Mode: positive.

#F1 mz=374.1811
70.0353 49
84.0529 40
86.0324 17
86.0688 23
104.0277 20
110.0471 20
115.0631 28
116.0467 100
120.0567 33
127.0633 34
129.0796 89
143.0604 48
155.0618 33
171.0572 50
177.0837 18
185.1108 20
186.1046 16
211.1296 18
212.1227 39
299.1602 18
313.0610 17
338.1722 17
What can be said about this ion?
By mass alone: 143.0604 C9H7N2+. Formula: undetermined. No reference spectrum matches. Observed at 118 s.

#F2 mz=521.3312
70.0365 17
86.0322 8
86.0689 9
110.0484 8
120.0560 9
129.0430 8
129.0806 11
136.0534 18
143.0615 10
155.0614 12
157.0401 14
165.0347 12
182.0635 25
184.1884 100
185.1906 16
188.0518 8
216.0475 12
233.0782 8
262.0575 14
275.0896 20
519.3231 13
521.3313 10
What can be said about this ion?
Formula: undetermined. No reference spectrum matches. Observed at 238 s.

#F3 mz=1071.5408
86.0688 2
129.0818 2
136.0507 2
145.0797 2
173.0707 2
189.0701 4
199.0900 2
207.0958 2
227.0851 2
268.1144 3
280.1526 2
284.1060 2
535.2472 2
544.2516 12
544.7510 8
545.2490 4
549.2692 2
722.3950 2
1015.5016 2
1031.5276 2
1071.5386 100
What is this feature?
Ion formula probably C54H72N12NaO10+. This ion alone may not settle the call. Observed at 262 s.

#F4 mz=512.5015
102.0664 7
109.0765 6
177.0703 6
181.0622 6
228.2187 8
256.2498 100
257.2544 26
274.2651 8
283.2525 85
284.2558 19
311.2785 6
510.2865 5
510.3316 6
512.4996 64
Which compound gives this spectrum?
By mass alone: 109.0765 C6H9N2+, 102.0664 C3H8N3O+. Formula: undetermined. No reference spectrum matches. Observed at 408 s.

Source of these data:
Species named by the depositors: Skin microbe isolates
Instrument: impact HD
Study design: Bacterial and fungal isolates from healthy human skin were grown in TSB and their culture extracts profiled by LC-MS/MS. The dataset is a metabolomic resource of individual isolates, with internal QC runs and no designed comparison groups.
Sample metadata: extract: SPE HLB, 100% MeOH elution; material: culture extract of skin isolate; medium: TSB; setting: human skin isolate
Project: Human Skin Microbiome Isolates
Tags: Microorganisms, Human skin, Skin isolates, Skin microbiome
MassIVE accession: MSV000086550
